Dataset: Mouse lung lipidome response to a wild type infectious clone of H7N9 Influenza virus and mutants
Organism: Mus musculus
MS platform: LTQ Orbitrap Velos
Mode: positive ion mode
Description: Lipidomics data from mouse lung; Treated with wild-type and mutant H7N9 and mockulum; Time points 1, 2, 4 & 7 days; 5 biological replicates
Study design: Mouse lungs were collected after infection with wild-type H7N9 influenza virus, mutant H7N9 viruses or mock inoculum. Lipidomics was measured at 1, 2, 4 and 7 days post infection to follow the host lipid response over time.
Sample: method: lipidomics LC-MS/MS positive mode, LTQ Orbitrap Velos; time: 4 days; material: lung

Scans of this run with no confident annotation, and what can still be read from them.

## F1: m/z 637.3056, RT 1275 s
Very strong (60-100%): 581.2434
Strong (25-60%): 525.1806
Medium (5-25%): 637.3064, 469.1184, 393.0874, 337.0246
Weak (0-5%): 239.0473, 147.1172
Neutral losses: C4H8 to 581.2434. Tentative formulas, best first: C27H50NaO15+ (score 0.33, explains 100%). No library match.

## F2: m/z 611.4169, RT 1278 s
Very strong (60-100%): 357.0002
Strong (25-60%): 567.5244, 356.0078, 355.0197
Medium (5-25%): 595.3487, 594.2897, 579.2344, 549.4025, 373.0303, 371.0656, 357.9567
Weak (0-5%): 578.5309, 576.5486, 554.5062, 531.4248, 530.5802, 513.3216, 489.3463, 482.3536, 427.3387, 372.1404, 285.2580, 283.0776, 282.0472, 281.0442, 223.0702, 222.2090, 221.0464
Likely siloxane background ion. This scan alone may not settle the call. Estimated probability 0.93.

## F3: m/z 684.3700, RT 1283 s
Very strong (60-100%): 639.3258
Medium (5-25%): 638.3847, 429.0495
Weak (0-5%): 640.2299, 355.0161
Likely siloxane background ion. This scan alone may not settle the call. Estimated probability 0.93.

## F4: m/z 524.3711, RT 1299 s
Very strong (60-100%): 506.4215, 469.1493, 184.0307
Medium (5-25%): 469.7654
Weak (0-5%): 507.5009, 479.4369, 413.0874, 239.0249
Ion formula probably C26H55NO7P+. Some main peaks are unassigned, so the spectrum may be mixed.

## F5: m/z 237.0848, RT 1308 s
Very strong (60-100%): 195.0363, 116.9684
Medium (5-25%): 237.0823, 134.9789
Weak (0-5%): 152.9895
Likely calcium adduct ion: CaC8H21O3S+. Estimated probability 0.93.

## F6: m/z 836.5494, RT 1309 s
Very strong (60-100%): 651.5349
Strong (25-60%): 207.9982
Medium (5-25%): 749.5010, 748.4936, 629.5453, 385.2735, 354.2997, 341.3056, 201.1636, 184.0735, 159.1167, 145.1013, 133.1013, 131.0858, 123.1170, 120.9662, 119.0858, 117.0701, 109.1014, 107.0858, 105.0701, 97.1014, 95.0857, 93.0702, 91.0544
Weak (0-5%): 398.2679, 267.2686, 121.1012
By mass alone: 159.1167 C12H15+, 145.1013 C11H13+, 133.1013 C10H13+, 131.0858 C10H11+, 123.1170 C9H15+, 119.0858 C9H11+, 117.0701 C9H9+, 109.1014 C8H13+, 107.0858 C8H11+, 105.0701 C8H9+, 97.1014 C7H13+, 95.0857 C7H11+, 93.0702 C7H9+, 91.0544 C7H7+. No confident formula. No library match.

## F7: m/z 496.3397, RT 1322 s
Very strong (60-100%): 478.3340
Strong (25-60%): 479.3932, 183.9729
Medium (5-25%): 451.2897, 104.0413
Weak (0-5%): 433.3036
Ion formula probably C24H51NO7P+. This scan alone may not settle the call.

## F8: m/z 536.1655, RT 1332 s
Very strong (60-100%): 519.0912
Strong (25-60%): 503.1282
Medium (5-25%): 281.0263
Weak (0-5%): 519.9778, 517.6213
Likely siloxane background ion. This scan alone may not settle the call. Estimated probability 0.93.

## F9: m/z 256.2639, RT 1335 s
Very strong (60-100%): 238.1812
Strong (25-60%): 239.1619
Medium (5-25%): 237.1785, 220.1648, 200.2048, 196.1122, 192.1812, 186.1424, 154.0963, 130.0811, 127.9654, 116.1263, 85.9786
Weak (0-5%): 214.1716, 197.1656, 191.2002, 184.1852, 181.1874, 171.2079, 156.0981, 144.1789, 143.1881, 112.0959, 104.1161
Ion formula probably C16H34NO+. This scan alone may not settle the call. Some main peaks are unassigned, so the spectrum may be mixed.

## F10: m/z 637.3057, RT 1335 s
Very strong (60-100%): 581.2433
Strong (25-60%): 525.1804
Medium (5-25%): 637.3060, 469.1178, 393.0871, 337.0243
Tentatively CC(C)(C)c1ccc(OP2(=O)OCC3(CO2)COP(=O)(Oc2ccc(C(C)(C)C)cc2C(C)(C)C)OC3)c(C(C)(C)C)c1 (C33H50O8P2, [M+H]+). This scan alone may not settle the call. Estimated probability 0.59.
Ranked candidates for C33H50O8P2 [M+H]+: CC(C)(C)c1ccc(OP2(=O)OCC3(CO2)COP(=O)(Oc2ccc(C(C)(C)C)cc2C(C)(C)C)OC3)c(C(C)(C)C)c1 (0.59); none of these (0.41)
Assigned peaks: 337.0243 = C11H15O8P2+; 393.0871 = C15H23O8P2+; 469.1178 = C21H27O8P2+; 525.1804 = C25H35O8P2+; 581.2433 = C29H43O8P2+ loss of C4H8; 637.3060 = precursor

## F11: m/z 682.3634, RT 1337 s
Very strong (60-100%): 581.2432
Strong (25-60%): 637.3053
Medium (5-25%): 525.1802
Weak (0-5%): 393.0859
Neutral losses: C2H7N to 637.3053. Tentative formulas, best first: C44H48N3O4+ (score 0.11, explains 100%). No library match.

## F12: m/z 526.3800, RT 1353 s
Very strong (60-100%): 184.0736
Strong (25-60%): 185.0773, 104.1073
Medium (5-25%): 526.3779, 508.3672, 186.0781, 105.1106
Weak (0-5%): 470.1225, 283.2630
Ion formula probably C26H55NO7P+. What was isolated is the M+2 isotope of that ion. Estimated probability 0.82.

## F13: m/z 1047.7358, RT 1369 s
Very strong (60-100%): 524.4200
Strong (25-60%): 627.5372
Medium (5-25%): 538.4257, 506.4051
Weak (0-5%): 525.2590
Ion formula C52H109N2O14P2+; adduct and structure open. This scan alone may not settle the call. Some main peaks are unassigned, so the spectrum may be mixed.

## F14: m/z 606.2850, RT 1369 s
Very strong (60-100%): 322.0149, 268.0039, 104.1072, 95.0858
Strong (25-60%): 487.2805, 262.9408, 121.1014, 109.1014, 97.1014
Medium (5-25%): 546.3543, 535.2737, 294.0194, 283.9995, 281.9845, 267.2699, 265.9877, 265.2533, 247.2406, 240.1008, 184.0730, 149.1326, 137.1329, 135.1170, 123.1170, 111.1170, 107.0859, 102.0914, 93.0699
By mass alone: 149.1326 C11H17+, 137.1329 C10H17+, 135.1170 C10H15+, 123.1170 C9H15+, 121.1014 C9H13+, 111.1170 C8H15+, 109.1014 C8H13+, 107.0859 C8H11+, 104.1072 C5H14NO+, 102.0914 C5H12NO+, 97.1014 C7H13+, 95.0858 C7H11+, 93.0699 C7H9+. Often a marker: 104.1072 (choline); isomers are possible. No confident formula. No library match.

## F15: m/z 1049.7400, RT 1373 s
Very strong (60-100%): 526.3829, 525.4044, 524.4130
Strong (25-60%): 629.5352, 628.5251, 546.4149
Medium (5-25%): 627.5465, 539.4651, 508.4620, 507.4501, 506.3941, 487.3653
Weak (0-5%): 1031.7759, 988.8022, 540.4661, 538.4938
Ion formula C52H109N2O14P2+; adduct and structure open. What was isolated is the M+2 isotope of that ion.

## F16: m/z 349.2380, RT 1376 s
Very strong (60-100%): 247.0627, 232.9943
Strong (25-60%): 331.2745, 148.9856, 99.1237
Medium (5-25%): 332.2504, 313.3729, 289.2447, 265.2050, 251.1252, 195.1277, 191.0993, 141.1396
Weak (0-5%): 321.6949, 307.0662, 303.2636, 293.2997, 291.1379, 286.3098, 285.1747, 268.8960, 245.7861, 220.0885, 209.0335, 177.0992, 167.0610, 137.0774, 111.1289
Ion formula C21H33O4+; adduct and structure open. This scan alone may not settle the call. Some main peaks are unassigned, so the spectrum may be mixed.

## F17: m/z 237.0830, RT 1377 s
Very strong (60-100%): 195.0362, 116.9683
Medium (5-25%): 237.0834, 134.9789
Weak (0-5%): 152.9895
Likely calcium adduct ion: CaC8H21O3S+. Estimated probability 0.93.

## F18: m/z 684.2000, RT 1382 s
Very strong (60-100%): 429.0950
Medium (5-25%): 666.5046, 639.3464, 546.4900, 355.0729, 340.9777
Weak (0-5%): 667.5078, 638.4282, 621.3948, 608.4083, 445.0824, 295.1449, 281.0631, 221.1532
Likely siloxane background ion. This scan alone may not settle the call. Estimated probability 0.93.

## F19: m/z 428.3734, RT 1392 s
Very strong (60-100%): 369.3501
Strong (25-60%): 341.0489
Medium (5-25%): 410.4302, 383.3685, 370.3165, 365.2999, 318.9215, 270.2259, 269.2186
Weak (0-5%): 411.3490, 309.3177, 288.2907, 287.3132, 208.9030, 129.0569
Ion formula probably C25H50NO4+. Some main peaks are unassigned, so the spectrum may be mixed.
